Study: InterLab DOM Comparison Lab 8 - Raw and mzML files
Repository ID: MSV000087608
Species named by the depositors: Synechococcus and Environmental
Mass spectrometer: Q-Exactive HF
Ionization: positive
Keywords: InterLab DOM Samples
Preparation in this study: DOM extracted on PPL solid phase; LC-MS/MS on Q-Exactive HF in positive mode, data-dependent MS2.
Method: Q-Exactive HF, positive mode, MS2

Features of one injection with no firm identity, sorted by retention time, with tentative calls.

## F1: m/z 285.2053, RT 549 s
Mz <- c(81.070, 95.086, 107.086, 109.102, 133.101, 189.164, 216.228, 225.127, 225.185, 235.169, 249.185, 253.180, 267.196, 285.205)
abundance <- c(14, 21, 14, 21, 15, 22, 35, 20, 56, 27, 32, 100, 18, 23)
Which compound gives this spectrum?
C16H29O4+; most likely C16H28O4 as [M+H]+. No structure assigned. Estimated probability 0.78.
Assigned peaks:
- 81.070 = C6H9+
- 95.086 = C7H11+ (C9H18O4 lost)
- 107.086 = C8H11+ (C8H18O4 lost)
- 109.102 = C8H13+ (C8H16O4 lost)
- 133.101 = C10H13+ (C6H16O4 lost)
- 189.164 = C14H21+ (C2H8O4 lost)
- 225.185 = C14H25O2+ (C2H4O2 lost)
- 235.169 = C15H23O2+ (CH6O2 lost)
- 249.185 = C16H25O2+ (2 H2O lost)
- 253.180 = C15H25O3+ (CH4O lost)
- 267.196 = C16H27O3+ (H2O lost)
- 285.205 = precursor

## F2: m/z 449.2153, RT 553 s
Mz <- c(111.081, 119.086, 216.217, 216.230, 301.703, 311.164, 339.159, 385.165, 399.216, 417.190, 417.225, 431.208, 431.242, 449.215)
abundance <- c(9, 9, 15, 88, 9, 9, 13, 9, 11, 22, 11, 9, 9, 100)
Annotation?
Losses from the precursor: CH4O to 417.190. Small ions: 119.086 C9H11+, 111.081 C7H11O+.

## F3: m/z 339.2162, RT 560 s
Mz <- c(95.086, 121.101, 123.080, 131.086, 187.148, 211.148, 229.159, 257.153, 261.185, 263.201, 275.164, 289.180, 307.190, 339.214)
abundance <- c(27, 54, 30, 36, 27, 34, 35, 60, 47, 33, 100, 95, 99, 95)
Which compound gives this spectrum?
Losses from the precursor: CH4O to 307.190. Small ions: 131.086 C10H11+, 123.080 C8H11O+, 121.101 C9H13+, 95.086 C7H11+.

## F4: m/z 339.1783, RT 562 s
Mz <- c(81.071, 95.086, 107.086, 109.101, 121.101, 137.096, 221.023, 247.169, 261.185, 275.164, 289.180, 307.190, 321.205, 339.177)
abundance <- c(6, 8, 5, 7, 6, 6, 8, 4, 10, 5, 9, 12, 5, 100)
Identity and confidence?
C16H28NaO6+; most likely C16H28O6 as [M+Na]+. No structure assigned. Another ion of the same compound would help confirm this. Estimated probability 0.82.
Assigned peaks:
- 81.071 = C6H9+
- 95.086 = C7H11+
- 107.086 = C8H11+
- 109.101 = C8H13+
- 121.101 = C9H13+
- 137.096 = C9H13O+
- 247.169 = C16H23O2+ (H5NaO4 lost)
- 339.177 = precursor

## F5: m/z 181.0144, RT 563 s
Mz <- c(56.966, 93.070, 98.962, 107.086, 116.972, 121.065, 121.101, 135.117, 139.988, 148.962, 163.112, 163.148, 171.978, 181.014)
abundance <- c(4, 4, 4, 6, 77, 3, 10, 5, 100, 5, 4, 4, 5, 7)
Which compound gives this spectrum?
Reads as inorganic or metal-containing ion. Estimated probability 0.80.

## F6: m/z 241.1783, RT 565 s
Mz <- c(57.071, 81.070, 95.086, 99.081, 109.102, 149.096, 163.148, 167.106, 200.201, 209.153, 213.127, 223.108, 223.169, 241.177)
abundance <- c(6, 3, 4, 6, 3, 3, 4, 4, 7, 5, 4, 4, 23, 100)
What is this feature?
Losses from the precursor: H2O to 223.169, CH4O to 209.153. Small ions: 163.148 C12H19+, 109.102 C8H13+, 99.081 C6H11O+.

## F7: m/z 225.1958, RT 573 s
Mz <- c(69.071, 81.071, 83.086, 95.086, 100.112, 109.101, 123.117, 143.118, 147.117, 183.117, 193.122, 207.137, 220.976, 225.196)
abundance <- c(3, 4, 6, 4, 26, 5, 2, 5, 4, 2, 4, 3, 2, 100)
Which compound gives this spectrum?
[M+H]+ of C13H24N2O; probably Dicyclohexylurea, O=C(NC1CCCCC1)NC1CCCCC1 or a near isomer. Estimated probability 0.81.
Assigned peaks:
- 69.071 = C5H9+ (C8H16N2O lost)
- 81.071 = C6H9+ (C7H16N2O lost)
- 83.086 = C6H11+ (C7H14N2O lost)
- 95.086 = C7H11+ (C6H14N2O lost)
- 100.112 = C6H14N+ (C7H11NO lost)
- 109.101 = C8H13+ (C5H12N2O lost)
- 123.117 = C9H15+ (C4H10N2O lost)
- 143.118 = C7H15N2O+ (C6H10 lost)
- 147.117 = C11H15+ (C2H10N2O lost)
- 225.196 = precursor
Ranked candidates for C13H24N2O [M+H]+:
- Dicyclohexylurea, O=C(NC1CCCCC1)NC1CCCCC1, p=0.34
- something else, p=0.66

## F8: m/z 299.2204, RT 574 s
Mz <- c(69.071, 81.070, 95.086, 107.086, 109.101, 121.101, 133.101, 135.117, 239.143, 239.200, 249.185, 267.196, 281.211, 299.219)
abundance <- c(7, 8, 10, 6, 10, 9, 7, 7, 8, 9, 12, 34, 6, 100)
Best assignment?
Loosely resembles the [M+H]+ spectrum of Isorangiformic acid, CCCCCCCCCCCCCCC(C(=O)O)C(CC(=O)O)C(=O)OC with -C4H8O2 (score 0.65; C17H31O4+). Losses from the precursor: H2O to 281.211, CH4O to 267.196, C2H4O2 to 239.200. Small ions: 135.117 C10H15+, 121.101 C9H13+, 109.101 C8H13+, 107.086 C8H11+, 95.086 C7H11+, 81.070 C6H9+.

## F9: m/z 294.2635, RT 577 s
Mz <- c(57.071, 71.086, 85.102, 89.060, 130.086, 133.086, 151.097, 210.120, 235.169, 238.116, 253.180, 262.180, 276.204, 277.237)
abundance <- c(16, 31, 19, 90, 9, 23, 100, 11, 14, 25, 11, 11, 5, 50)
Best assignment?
Tentatively 2-[2-(2-nonoxyethoxy)ethoxy]ethanol, CCCCCCCCCOCCOCCOCCO (C15H32O4, [M+NH4]+). Likely class: Organooxygen compounds. Estimated probability 0.50.
Assigned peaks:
- 57.071 = C4H9+
- 71.086 = C5H11+
- 85.102 = C6H13+
- 151.097 = C6H15O4+ (C9H21N lost)
- 277.237 = C15H33O4+ (NH3 lost)
Ranked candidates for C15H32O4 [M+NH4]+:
- 2-[2-(2-nonoxyethoxy)ethoxy]ethanol, CCCCCCCCCOCCOCCOCCO, p=0.50
- 2-[2-[2-(7-methyloctoxy)ethoxy]ethoxy]ethanol, CC(C)CCCCCCOCCOCCOCCO, p=0.03
- something else, p=0.47

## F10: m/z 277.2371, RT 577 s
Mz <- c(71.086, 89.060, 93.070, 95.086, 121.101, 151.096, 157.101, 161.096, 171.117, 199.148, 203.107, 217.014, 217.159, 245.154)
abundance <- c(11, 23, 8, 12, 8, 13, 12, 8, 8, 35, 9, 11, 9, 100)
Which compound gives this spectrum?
Ion formula C15H33O4+; adduct and structure open. Some main peaks are unassigned, so the spectrum may be mixed.

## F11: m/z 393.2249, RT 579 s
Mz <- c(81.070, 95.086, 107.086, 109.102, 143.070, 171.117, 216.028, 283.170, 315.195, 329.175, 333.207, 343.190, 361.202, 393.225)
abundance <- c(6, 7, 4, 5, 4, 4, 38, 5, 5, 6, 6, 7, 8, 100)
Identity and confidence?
Ion formula C20H34NaO6+; adduct and structure open. Another ion of the same compound would help confirm this.

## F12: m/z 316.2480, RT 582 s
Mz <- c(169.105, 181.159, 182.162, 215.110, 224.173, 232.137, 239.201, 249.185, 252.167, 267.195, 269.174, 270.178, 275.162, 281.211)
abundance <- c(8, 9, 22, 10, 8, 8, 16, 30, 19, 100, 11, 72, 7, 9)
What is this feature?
C17H34NO4+; most likely C17H30O4 as [M+NH4]+. No structure assigned. This scan alone may not settle the call. Estimated probability 0.86.
Assigned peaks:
- 181.159 = C12H21O+ (C5H13NO3 lost)
- 239.201 = C15H27O2+ (C2H7NO2 lost)
- 249.185 = C16H25O2+ (CH9NO2 lost)
- 267.195 = C16H27O3+ (CH7NO lost)
- 281.211 = C17H29O3+ (H2O + NH3 lost)

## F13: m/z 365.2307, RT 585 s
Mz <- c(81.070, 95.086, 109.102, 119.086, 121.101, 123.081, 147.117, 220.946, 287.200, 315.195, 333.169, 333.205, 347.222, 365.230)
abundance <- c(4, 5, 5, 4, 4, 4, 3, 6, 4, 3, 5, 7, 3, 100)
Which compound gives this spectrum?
Tentative composition C19H34NaO5+. Another ion of the same compound would help confirm this. Estimated probability 0.53.
Assigned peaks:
- 81.070 = C6H9+
- 95.086 = C7H11+
- 109.102 = C8H13+
- 119.086 = C9H11+
- 121.101 = C9H13+
- 123.081 = C8H11O+
- 147.117 = C11H15+
- 287.200 = C19H27O2+ (H7NaO3 lost)
- 333.205 = C18H30NaO4+ (CH4O lost)
- 365.230 = precursor

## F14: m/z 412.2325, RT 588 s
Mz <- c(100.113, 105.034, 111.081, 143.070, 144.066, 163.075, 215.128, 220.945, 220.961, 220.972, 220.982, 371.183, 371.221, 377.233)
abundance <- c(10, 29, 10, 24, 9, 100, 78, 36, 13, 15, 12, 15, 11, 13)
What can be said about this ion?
C21H34NO7+; most likely C21H30O7 as [M+NH4]+. No structure assigned. This scan alone may not settle the call. Estimated probability 0.78.
Assigned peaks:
- 105.034 = C7H5O+
- 111.081 = C7H11O+
- 143.070 = C7H11O3+
- 163.075 = C10H11O2+
- 215.128 = C11H19O4+ (C10H15NO3 lost)

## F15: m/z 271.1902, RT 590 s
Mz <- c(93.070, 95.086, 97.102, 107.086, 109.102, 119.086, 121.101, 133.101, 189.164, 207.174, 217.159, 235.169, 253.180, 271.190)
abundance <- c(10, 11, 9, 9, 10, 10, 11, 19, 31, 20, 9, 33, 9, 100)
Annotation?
C15H27O4+; most likely C15H26O4 as [M+H]+. No structure assigned. Likely class: Fatty Acyls. Estimated probability 0.86.
Assigned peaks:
- 93.070 = C7H9+ (C8H18O4 lost)
- 95.086 = C7H11+ (C8H16O4 lost)
- 97.102 = C7H13+ (C8H14O4 lost)
- 107.086 = C8H11+ (C7H16O4 lost)
- 109.102 = C8H13+ (C7H14O4 lost)
- 119.086 = C9H11+ (C6H16O4 lost)
- 121.101 = C9H13+ (C6H14O4 lost)
- 133.101 = C10H13+ (C5H14O4 lost)
- 189.164 = C14H21+ (CH6O4 lost)
- 207.174 = C14H23O+ (CH2O2 + H2O lost)
- 217.159 = C15H21O+ (3 H2O lost)
- 235.169 = C15H23O2+ (2 H2O lost)
- 253.180 = C15H25O3+ (H2O lost)
- 271.190 = precursor

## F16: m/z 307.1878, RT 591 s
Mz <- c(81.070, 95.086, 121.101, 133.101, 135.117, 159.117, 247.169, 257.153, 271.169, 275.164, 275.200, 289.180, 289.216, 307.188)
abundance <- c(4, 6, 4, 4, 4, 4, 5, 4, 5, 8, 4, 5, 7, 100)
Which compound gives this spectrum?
C16H28NaO4+; most likely C16H28O4 as [M+Na]+. No structure assigned. This scan alone may not settle the call. Estimated probability 0.82.
Assigned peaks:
- 81.070 = C6H9+
- 95.086 = C7H11+
- 121.101 = C9H13+ (C7H15NaO4 lost)
- 133.101 = C10H13+ (C6H15NaO4 lost)
- 135.117 = C10H15+ (C6H13NaO4 lost)
- 159.117 = C12H15+ (C4H13NaO4 lost)
- 247.169 = C16H23O2+ (H5NaO2 lost)
- 307.188 = precursor

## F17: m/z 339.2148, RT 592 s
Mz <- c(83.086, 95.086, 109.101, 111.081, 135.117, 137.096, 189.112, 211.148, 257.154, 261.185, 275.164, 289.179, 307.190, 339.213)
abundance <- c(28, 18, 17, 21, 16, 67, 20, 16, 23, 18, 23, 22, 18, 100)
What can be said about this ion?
Losses from the precursor: CH4O to 307.190. Small ions: 137.096 C9H13O+, 135.117 C10H15+, 111.081 C7H11O+, 109.101 C8H13+, 95.086 C7H11+, 83.086 C6H11+.

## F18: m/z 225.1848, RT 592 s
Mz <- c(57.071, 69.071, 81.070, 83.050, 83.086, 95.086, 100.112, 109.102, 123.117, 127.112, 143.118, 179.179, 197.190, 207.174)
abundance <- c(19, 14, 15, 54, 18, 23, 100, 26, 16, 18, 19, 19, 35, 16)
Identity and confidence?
Ion formula C14H25O2+; adduct and structure open. Estimated probability 0.98.
Assigned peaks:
- 57.071 = C4H9+ (C10H16O2 lost)
- 69.071 = C5H9+ (C9H16O2 lost)
- 81.070 = C6H9+ (C8H16O2 lost)
- 83.050 = C5H7O+ (C9H18O lost)
- 83.086 = C6H11+ (C8H14O2 lost)
- 95.086 = C7H11+ (C7H14O2 lost)
- 109.102 = C8H13+ (C6H12O2 lost)
- 123.117 = C9H15+ (C5H10O2 lost)
- 127.112 = C8H15O+ (C6H10O lost)
- 179.179 = C13H23+ (CH2O2 lost)
- 197.190 = C13H25O+ (CO lost)
- 207.174 = C14H23O+ (H2O lost)

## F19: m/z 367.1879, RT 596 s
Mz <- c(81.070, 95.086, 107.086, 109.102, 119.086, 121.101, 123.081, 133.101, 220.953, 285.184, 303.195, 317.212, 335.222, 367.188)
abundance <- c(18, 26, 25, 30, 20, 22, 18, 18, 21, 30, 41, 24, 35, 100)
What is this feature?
C18H32KO5+; most likely C18H32O5 as [M+K]+. No structure assigned. Another ion of the same compound would help confirm this. Estimated probability 0.81.
Assigned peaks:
- 81.070 = C6H9+
- 95.086 = C7H11+
- 107.086 = C8H11+
- 109.102 = C8H13+
- 119.086 = C9H11+
- 121.101 = C9H13+
- 123.081 = C8H11O+
- 133.101 = C10H13+
- 367.188 = precursor

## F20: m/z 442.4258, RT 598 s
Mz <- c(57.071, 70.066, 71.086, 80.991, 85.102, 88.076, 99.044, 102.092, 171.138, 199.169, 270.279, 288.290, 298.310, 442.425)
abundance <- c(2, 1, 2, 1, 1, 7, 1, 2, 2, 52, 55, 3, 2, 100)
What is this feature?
Tentative composition C27H56NO3+. Estimated probability 0.79.
Assigned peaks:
- 71.086 = C5H11+
- 88.076 = C4H10NO+
- 102.092 = C5H12NO+
- 199.169 = C12H23O2+
- 270.279 = C17H36NO+ (C10H20O2 lost)
- 288.290 = C17H38NO2+ (C10H18O lost)
- 442.425 = precursor

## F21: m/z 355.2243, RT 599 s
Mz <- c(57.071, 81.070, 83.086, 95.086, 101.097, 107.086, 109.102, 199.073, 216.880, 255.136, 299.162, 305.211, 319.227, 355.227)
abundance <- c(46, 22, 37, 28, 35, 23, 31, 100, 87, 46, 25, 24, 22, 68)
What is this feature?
Losses from the precursor: C4H8 to 299.162. Small ions: 109.102 C8H13+, 107.086 C8H11+, 101.097 C6H13O+, 95.086 C7H11+, 83.086 C6H11+, 81.070 C6H9+.

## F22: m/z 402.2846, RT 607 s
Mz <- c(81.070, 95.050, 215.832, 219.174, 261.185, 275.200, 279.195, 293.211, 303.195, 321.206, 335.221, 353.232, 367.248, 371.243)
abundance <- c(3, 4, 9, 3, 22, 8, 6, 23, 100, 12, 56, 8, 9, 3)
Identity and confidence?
C21H40NO6+; most likely C21H36O6 as [M+NH4]+. No structure assigned.

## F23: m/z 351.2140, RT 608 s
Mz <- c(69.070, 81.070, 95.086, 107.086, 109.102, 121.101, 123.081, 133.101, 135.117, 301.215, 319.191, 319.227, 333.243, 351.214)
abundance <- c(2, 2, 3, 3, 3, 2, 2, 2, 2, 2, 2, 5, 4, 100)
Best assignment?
C18H32NaO5+; most likely C18H32O5 as [M+Na]+. No structure assigned. Another ion of the same compound would help confirm this. Estimated probability 0.79.
Assigned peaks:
- 69.070 = C5H9+
- 81.070 = C6H9+
- 95.086 = C7H11+
- 107.086 = C8H11+
- 109.102 = C8H13+
- 121.101 = C9H13+
- 123.081 = C8H11O+
- 133.101 = C10H13+
- 135.117 = C10H15+
- 351.214 = precursor

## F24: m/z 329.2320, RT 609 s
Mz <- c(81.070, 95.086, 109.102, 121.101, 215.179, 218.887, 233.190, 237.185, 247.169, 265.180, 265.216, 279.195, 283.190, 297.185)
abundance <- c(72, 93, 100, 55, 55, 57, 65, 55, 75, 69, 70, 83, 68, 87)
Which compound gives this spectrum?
C18H33O5+; most likely C18H32O5 as [M+H]+. No structure assigned. Estimated probability 0.85.
Assigned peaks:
- 81.070 = C6H9+
- 95.086 = C7H11+
- 109.102 = C8H13+
- 121.101 = C9H13+
- 215.179 = C16H23+ (C2H10O5 lost)
- 233.190 = C16H25O+ (C2H8O4 lost)
- 237.185 = C15H25O2+ (C3H8O3 lost)
- 247.169 = C16H23O2+ (C2H10O3 lost)
- 265.180 = C16H25O3+ (C2H8O2 lost)
- 265.216 = C17H29O2+ (CH2O2 + H2O lost)
- 279.195 = C17H27O3+ (CH6O2 lost)
- 283.190 = C16H27O4+ (C2H6O lost)

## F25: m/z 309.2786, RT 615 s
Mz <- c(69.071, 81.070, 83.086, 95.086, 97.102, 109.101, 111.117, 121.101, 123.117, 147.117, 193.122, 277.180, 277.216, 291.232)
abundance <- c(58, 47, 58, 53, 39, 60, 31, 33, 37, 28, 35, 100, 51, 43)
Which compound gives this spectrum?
Ion formula C20H37O2+; adduct and structure open. Likely class: Fatty Acyls. Estimated probability 1.00.
Assigned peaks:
- 69.071 = C5H9+
- 81.070 = C6H9+
- 83.086 = C6H11+
- 95.086 = C7H11+
- 97.102 = C7H13+
- 109.101 = C8H13+
- 111.117 = C8H15+ (C12H22O2 lost)
- 121.101 = C9H13+ (C11H24O2 lost)
- 123.117 = C9H15+ (C11H22O2 lost)
- 147.117 = C11H15+ (C9H22O2 lost)

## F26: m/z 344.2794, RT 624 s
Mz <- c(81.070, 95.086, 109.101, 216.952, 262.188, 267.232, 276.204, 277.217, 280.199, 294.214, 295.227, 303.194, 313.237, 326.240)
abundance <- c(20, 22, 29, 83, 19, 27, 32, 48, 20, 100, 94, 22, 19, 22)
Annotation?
C19H38NO4+; most likely C19H34O4 as [M+NH4]+. No structure assigned. Estimated probability 0.93.
Assigned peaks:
- 81.070 = C6H9+
- 95.086 = C7H11+
- 109.101 = C8H13+
- 267.232 = C17H31O2+ (C2H7NO2 lost)
- 277.217 = C18H29O2+ (CH9NO2 lost)
- 295.227 = C18H31O3+ (CH7NO lost)
- 313.237 = C18H33O4+ (CH5N lost)

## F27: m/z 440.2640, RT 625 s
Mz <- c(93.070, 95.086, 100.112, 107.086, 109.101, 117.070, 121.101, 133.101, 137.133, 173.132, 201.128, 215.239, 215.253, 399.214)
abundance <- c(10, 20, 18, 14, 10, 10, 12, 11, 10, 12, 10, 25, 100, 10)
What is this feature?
Ion formula C23H38NO7+; adduct and structure open. This scan alone may not settle the call.

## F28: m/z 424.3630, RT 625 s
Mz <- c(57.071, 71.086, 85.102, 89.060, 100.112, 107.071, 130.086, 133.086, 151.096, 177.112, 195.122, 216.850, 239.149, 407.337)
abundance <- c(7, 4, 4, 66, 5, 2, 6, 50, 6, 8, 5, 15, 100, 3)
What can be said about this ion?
[M+NH4]+ of C22H46O6; probably Laureth-5, CCCCCCCCCCCCOCCOCCOCCOCCOCCO or a near isomer. Likely class: Organooxygen compounds. Estimated probability 0.76.
Assigned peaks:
- 57.071 = C4H9+
- 71.086 = C5H11+
- 85.102 = C6H13+
- 151.096 = C6H15O4+
- 195.122 = C8H19O5+
- 239.149 = C10H23O6+ (C12H27N lost)
Ranked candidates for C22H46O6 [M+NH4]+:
- Laureth-5, CCCCCCCCCCCCOCCOCCOCCOCCOCCO, p=0.47
- CCCCCCCCCCC(C)OCCOCCOCCOCCOCCO, p=0.17
- CCCCCCCCCC(CC)OCCOCCOCCOCCOCCO, p=0.09
- CCCCCCCC(CCCC)OCCOCCOCCOCCOCCO, p=0.04
- something else, p=0.23

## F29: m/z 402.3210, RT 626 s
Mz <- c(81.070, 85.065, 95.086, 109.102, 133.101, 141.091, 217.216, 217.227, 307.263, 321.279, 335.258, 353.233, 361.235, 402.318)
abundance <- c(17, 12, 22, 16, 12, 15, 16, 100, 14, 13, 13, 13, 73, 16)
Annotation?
Ion formula C22H44NO5+; adduct and structure open. This scan alone may not settle the call.
